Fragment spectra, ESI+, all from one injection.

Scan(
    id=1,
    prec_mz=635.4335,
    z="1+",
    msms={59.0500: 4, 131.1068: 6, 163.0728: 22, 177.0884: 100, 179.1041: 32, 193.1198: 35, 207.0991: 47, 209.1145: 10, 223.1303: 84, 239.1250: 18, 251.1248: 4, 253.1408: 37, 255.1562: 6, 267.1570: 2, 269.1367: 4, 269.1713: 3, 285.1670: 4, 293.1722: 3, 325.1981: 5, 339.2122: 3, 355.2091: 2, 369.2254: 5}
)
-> Ion formula probably C40H59O6+. A better scan would help confirm this. Much of the strong signal is not assigned to this ion. Elutes at 458 s.

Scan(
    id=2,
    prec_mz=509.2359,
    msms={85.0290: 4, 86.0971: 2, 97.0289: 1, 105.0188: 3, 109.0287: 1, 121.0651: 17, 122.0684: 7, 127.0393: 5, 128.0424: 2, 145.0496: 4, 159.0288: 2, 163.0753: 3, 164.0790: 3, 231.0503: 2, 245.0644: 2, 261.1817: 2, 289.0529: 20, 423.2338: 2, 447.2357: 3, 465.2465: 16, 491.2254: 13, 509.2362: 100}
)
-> Likely formula C24H38O10 ([M+Na]+, ion C24H38NaO10+). A better scan would help confirm this. Elutes at 371 s.
Peak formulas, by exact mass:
  509.2362 C24H38NaO10+ (precursor)
  491.2254 C24H36NaO9+ (H2O lost)
  465.2465 C23H38NaO8+ (CO2 lost)
  447.2357 C23H36NaO7+ (CH2O3 lost)
  289.0529 C9H14NaO9+
  261.1817 C15H26NaO2+
  245.0644 C8H14NaO7+
  231.0503 C9H11O7+
  163.0753 C10H11O2+
  159.0288 C6H7O5+
  145.0496 C6H9O4+
  127.0393 C6H7O3+
  121.0651 C8H9O+
  109.0287 C6H5O2+
  105.0188 C3H5O4+
  97.0289 C5H5O2+
  85.0290 C4H5O2+

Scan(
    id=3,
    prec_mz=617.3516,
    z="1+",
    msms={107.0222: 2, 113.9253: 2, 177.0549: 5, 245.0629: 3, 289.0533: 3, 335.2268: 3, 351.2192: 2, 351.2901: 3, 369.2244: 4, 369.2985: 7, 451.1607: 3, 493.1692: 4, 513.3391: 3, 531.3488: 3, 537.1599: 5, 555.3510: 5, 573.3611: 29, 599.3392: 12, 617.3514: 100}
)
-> Likely formula C29H54O12 ([M+Na]+, ion C29H54NaO12+). Elutes at 356 s.
Peak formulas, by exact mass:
  617.3514 C29H54NaO12+ (precursor)
  599.3392 C29H52NaO11+ (H2O lost)
  573.3611 C28H54NaO10+ (CO2 lost)
  555.3510 C28H52NaO9+ (CH2O3 lost)
  531.3488 C26H52NaO9+ (C3H2O3 lost)
  513.3391 C26H50NaO8+
  369.2985 C20H42NaO4+
  369.2244 C18H34NaO6+
  351.2901 C22H39O3+
  289.0533 C9H14NaO9+
  245.0629 C8H14NaO7+
  177.0549 C10H9O3+

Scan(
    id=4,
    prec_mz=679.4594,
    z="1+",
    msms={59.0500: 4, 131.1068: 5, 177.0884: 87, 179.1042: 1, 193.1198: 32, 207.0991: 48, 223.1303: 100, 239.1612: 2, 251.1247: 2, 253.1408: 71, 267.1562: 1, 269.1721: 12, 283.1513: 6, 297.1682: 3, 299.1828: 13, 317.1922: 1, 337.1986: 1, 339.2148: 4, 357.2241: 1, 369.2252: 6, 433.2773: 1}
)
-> Likely PPG (11), CC(O)COC(C)COC(C)COC(C)COC(C)COC(C)COC(C)COC(C)COC(C)COC(C)COC(C)CO (C33H68O12, [M+Na]+). Another ion of the same compound would help confirm this. Elutes at 464 s.
Peak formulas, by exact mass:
  299.1828 C14H28NaO5+
  269.1721 C13H26NaO4+
  131.1068 C7H15O2+

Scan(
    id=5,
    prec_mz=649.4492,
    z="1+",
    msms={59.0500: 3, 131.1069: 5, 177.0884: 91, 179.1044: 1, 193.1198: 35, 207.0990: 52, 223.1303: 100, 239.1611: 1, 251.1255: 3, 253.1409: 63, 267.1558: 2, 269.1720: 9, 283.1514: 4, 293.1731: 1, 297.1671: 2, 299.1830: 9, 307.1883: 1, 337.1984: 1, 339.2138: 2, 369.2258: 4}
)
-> Ion formula probably C32H66NaO11+. Another ion of the same compound would help confirm this. Elutes at 455 s.
Peak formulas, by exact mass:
  299.1830 C14H28NaO5+
  269.1720 C13H26NaO4+
  131.1069 C7H15O2+

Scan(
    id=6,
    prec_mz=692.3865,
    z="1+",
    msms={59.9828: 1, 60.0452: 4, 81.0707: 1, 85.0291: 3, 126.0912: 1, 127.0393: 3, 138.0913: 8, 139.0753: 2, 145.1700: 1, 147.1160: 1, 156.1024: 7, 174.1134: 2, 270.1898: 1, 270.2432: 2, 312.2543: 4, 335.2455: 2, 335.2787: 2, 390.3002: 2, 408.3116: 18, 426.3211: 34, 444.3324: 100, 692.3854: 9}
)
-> Ion formula probably C33H58NO14+. A better scan would help confirm this. Elutes at 353 s.
Peak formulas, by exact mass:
  692.3854 C33H58NO14+ (precursor)
  444.3324 C24H46NO6+
  426.3211 C24H44NO5+
  408.3116 C24H42NO4+
  312.2543 C18H34NO3+
  156.1024 C8H14NO2+

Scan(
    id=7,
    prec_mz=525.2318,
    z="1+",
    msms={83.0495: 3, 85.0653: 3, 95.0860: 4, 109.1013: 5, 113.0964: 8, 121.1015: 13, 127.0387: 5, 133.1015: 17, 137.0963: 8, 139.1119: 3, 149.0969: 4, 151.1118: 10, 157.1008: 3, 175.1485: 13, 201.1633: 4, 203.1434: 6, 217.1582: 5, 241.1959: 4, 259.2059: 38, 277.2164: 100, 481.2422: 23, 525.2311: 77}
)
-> Neutral losses: CO2 to 481.2422. Candidate ion formulas, none certain: C26H37O11+ (100% of fragment height); C19H42O14P+ (100% of fragment height); C21H37N2O13+ (100% of fragment height). Top candidate: [M+H]+ of C26H36O11. Assuming C26H37O11+: peaks explained: 481.2422 C25H37O9+, 277.2164 C18H29O2+, 259.2059 C18H27O+, 217.1582 C15H21O+, 203.1434 C14H19O+, 201.1633 C15H21+, 175.1485 C13H19+, 151.1118 C10H15O+, 137.0963 C9H13O+, 133.1015 C10H13+, 127.0387 C6H7O3+, 121.1015 C9H13+, 113.0964 C7H13O+, 109.1013 C8H13+. Elutes at 386 s.

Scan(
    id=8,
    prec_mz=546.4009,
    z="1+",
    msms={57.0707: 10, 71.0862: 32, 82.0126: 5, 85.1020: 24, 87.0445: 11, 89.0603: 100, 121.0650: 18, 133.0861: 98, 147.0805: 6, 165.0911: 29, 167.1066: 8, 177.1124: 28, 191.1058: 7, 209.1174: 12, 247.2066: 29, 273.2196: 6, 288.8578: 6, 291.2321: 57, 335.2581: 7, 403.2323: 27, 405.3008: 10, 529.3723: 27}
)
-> Tentatively CCCCCCCCCc1ccc(OCCOCCOCCOCCOCCOCCOCCO)cc1 or a related isomer (C29H52O8, [M+NH4]+). Class: Benzene and substituted derivatives. Elutes at 439 s.
Possible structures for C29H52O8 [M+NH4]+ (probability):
  CCCCCCCCCc1ccc(OCCOCCOCCOCCOCCOCCOCCO)cc1, p=22%
  CCCCCCC(C)(C)c1ccc(OCCOCCOCCOCCOCCOCCOCCO)cc1, p=18%
  other, p=60%
Peak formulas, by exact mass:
  529.3723 C29H53O8+ (NH3 lost)
  403.2323 C20H35O8+
  291.2321 C19H31O2+
  247.2066 C17H27O+
  209.1174 C12H17O3+
  167.1066 C10H15O2+
  165.0911 C10H13O2+
  147.0805 C10H11O+
  121.0650 C8H9O+
  87.0445 C4H7O2+
  85.1020 C6H13+
  71.0862 C5H11+
  57.0707 C4H9+

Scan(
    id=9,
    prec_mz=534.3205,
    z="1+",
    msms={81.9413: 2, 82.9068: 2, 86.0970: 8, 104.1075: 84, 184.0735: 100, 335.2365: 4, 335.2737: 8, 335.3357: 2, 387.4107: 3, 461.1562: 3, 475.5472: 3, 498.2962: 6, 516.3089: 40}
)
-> Probably PC 18:2, C26H48NO8P, as [M+H]+. Elutes at 392 s.
Peak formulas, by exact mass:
  516.3089 C26H47NO7P+ (H2O lost)
  498.2962 C26H45NO6P+ (2 H2O lost)
  335.2737 C25H35+
  184.0735 C5H15NO4P+
  104.1075 C5H14NO+
  86.0970 C5H12N+

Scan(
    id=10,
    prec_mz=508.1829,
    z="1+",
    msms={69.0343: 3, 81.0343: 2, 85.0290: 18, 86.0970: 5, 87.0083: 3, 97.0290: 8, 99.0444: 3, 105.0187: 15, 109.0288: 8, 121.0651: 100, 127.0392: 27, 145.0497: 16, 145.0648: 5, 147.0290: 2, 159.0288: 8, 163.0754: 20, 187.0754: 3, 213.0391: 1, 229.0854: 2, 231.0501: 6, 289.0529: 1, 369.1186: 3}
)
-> Likely formula C24H26O11 ([M+NH4]+, ion C24H30NO11+). Elutes at 371 s.
Peak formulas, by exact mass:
  231.0501 C9H11O7+
  163.0754 C10H11O2+
  159.0288 C6H7O5+
  145.0648 C10H9O+
  145.0497 C6H9O4+
  127.0392 C6H7O3+
  121.0651 C8H9O+
  109.0288 C6H5O2+
  105.0187 C3H5O4+
  97.0290 C5H5O2+
  85.0290 C4H5O2+

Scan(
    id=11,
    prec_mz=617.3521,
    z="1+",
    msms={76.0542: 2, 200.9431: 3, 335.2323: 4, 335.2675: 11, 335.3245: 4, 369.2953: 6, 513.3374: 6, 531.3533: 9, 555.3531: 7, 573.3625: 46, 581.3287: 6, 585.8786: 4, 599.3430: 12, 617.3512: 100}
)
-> Likely formula C29H54O12 ([M+Na]+, ion C29H54NaO12+). Elutes at 391 s.
Peak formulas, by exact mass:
  617.3512 C29H54NaO12+ (precursor)
  599.3430 C29H52NaO11+ (H2O lost)
  573.3625 C28H54NaO10+ (CO2 lost)
  555.3531 C28H52NaO9+ (CH2O3 lost)

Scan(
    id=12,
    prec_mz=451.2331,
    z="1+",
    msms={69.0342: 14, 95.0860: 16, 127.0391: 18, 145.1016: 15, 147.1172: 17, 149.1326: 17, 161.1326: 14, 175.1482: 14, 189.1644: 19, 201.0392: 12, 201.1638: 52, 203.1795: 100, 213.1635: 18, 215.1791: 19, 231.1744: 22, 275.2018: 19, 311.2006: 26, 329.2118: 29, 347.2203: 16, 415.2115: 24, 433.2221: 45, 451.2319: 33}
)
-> Ion formula probably C24H35O8+. Elutes at 373 s.
Peak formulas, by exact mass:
  451.2319 C24H35O8+ (precursor)
  433.2221 C24H33O7+ (H2O lost)
  415.2115 C24H31O6+ (2 H2O lost)
  329.2118 C21H29O3+
  311.2006 C21H27O2+
  275.2018 C18H27O2+
  231.1744 C16H23O+
  215.1791 C16H23+
  213.1635 C16H21+
  203.1795 C15H23+
  201.1638 C15H21+
  201.0392 C8H9O6+
  189.1644 C14H21+
  175.1482 C13H19+
  161.1326 C12H17+
  149.1326 C11H17+
  147.1172 C11H15+
  145.1016 C11H13+
  127.0391 C6H7O3+
  95.0860 C7H11+
  69.0342 C4H5O+

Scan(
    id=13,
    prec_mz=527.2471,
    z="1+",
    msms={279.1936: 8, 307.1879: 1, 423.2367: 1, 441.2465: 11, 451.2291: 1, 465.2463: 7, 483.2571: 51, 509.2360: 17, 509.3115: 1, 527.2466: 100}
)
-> Likely formula C24H40O11 ([M+Na]+, ion C24H40NaO11+). Elutes at 353 s.
Peak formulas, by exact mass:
  527.2466 C24H40NaO11+ (precursor)
  509.2360 C24H38NaO10+ (H2O lost)
  483.2571 C23H40NaO9+ (CO2 lost)
  465.2463 C23H38NaO8+ (CH2O3 lost)
  441.2465 C21H38NaO8+ (C3H2O3 lost)
  279.1936 C15H28NaO3+

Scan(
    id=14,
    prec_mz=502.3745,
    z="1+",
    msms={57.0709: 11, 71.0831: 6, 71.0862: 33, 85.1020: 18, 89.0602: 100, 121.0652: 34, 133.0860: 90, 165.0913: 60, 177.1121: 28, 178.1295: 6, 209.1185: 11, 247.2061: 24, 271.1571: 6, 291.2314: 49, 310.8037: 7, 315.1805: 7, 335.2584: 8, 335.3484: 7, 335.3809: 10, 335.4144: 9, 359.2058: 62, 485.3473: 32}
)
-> Tentatively CCCCCCCCCc1ccc(OCCOCCOCCOCCOCCOCCO)cc1 or a related isomer (C27H48O7, [M+NH4]+). Class: Benzene and substituted derivatives. Elutes at 442 s.
Possible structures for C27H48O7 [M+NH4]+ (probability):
  CCCCCCC(C)(C)c1ccc(OCCOCCOCCOCCOCCOCCO)cc1, p=21%
  CCCCCCCCCc1ccc(OCCOCCOCCOCCOCCOCCO)cc1, p=14%
  other, p=65%
Peak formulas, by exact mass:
  485.3473 C27H49O7+ (NH3 lost)
  359.2058 C18H31O7+
  315.1805 C16H27O6+
  247.2061 C17H27O+
  209.1185 C12H17O3+
  165.0913 C10H13O2+
  121.0652 C8H9O+
  85.1020 C6H13+
  71.0862 C5H11+
  57.0709 C4H9+

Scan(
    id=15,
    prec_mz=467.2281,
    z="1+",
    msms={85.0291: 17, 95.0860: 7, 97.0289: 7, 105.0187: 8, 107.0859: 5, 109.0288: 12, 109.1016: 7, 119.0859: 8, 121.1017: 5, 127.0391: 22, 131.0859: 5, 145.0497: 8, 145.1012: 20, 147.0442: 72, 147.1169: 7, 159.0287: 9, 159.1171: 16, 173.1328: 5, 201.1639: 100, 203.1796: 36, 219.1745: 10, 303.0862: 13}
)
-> Ion formula probably C24H35O9+. A better scan would help confirm this. Elutes at 341 s.
Peak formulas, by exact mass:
  219.1745 C15H23O+
  203.1796 C15H23+
  201.1639 C15H21+
  173.1328 C13H17+
  159.1171 C12H15+
  159.0287 C6H7O5+
  147.1169 C11H15+
  147.0442 C9H7O2+
  145.1012 C11H13+
  145.0497 C6H9O4+
  131.0859 C10H11+
  127.0391 C6H7O3+
  121.1017 C9H13+
  119.0859 C9H11+
  109.1016 C8H13+
  109.0288 C6H5O2+
  107.0859 C8H11+
  105.0187 C3H5O4+
  97.0289 C5H5O2+
  95.0860 C7H11+
  85.0291 C4H5O2+

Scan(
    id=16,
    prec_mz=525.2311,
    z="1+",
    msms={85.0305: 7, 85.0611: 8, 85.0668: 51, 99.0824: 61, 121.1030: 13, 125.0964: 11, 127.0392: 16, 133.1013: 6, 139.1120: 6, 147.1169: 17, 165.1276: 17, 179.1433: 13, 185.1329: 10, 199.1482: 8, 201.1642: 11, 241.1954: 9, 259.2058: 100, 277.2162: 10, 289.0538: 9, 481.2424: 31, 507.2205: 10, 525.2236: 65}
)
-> Neutral losses: H2O to 507.2205, CO2 to 481.2424. Low-mass fragments fit 147.1169 C11H15+, 139.1120 C9H15O+, 133.1013 C10H13+, 127.0392 C6H7O3+, 125.0964 C8H13O+. Elutes at 342 s.

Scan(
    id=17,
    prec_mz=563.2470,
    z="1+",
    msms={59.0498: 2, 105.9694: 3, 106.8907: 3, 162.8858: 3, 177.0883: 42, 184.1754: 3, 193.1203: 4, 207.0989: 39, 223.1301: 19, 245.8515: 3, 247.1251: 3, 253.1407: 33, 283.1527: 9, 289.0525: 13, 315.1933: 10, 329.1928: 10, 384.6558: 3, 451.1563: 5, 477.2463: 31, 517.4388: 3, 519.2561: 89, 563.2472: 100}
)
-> Likely formula C27H40O11 ([M+Na]+, ion C27H40NaO11+). Elutes at 363 s.
Peak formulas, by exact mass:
  563.2472 C27H40NaO11+ (precursor)
  519.2561 C26H40NaO9+ (CO2 lost)
  477.2463 C24H38NaO8+ (C3H2O3 lost)
  451.1563 C20H28NaO10+
  329.1928 C15H30NaO6+
  315.1933 C18H28NaO3+
  289.0525 C9H14NaO9+
  283.1527 C13H24NaO5+
  253.1407 C12H22NaO4+
  223.1301 C11H20NaO3+
  207.0989 C10H16NaO3+
  193.1203 C10H18NaO2+
  177.0883 C9H14NaO2+

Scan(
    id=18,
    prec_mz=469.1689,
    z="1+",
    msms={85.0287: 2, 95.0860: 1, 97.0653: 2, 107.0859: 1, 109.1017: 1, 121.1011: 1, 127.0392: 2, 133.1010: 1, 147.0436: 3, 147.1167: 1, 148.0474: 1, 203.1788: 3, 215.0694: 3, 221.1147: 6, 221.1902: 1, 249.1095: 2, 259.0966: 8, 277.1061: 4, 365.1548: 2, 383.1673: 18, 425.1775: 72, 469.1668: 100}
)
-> Likely formula C20H30O11 ([M+Na]+, ion C20H30NaO11+). A better scan would help confirm this. Elutes at 340 s.
Peak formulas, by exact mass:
  469.1668 C20H30NaO11+ (precursor)
  425.1775 C19H30NaO9+ (CO2 lost)
  383.1673 C17H28NaO8+ (C3H2O3 lost)
  221.1147 C11H18NaO3+
  203.1788 C15H23+
  147.0436 C9H7O2+

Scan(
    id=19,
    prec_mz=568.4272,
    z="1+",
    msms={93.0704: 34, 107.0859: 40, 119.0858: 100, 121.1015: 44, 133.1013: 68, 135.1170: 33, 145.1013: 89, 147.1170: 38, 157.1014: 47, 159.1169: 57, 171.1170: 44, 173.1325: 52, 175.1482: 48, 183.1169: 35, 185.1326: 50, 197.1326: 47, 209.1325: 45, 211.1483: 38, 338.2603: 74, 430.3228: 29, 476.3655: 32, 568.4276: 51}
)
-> Low-mass fragments fit 173.1325 C13H17+, 171.1170 C13H15+, 159.1169 C12H15+, 157.1014 C12H13+, 147.1170 C11H15+, 145.1013 C11H13+, 135.1170 C10H15+, 133.1013 C10H13+, 121.1015 C9H13+, 119.0858 C9H11+, 107.0859 C8H11+, 93.0704 C7H9+. Candidate ion formulas, none certain: C36H59NO2P+ (100% of fragment height). Elutes at 458 s.

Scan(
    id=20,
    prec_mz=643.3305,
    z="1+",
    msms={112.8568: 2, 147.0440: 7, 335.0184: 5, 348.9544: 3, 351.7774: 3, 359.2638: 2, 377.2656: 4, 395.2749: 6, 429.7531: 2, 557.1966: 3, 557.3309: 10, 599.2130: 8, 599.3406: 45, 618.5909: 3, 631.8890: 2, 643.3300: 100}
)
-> Ion formula probably C30H52NaO13+. A better scan would help confirm this. Elutes at 357 s.
Peak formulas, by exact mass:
  643.3300 C30H52NaO13+ (precursor)
  599.3406 C29H52NaO11+ (CO2 lost)
  557.3309 C27H50NaO10+ (C3H2O3 lost)
  377.2656 C21H38NaO4+
  147.0440 C9H7O2+

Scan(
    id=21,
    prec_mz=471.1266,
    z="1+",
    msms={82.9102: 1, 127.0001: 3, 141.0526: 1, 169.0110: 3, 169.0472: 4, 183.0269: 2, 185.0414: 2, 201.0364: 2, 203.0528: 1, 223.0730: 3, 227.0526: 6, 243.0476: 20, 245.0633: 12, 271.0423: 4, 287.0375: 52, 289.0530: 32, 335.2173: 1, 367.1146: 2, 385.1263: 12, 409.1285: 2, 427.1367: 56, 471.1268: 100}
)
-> Ion formula probably C22H24NaO10+. Elutes at 360 s.
Peak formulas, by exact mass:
  471.1268 C22H24NaO10+ (precursor)
  427.1367 C21H24NaO8+ (CO2 lost)
  385.1263 C19H22NaO7+ (C3H2O3 lost)
  289.0530 C9H14NaO9+
  287.0375 C9H12NaO9+
  271.0423 C9H12NaO8+
  245.0633 C8H14NaO7+
  243.0476 C8H12NaO7+
  227.0526 C8H12NaO6+
  223.0730 C13H12NaO2+
  169.0472 C6H10NaO4+
  169.0110 C5H6NaO5+
  127.0001 C3H4NaO4+

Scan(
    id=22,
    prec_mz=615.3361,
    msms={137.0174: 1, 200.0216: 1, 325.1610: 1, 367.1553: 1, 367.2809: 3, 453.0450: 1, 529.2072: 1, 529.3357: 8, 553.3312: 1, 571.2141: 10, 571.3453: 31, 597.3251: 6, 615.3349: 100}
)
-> Likely formula C29H52O12 ([M+Na]+, ion C29H52NaO12+). Elutes at 376 s.
Peak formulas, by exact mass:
  615.3349 C29H52NaO12+ (precursor)
  597.3251 C29H50NaO11+ (H2O lost)
  571.3453 C28H52NaO10+ (CO2 lost)
  529.3357 C26H50NaO9+ (C3H2O3 lost)
  367.2809 C20H40NaO4+

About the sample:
Organism: Coreopsis lanceolata
Acquired on: Orbitrap Fusion
This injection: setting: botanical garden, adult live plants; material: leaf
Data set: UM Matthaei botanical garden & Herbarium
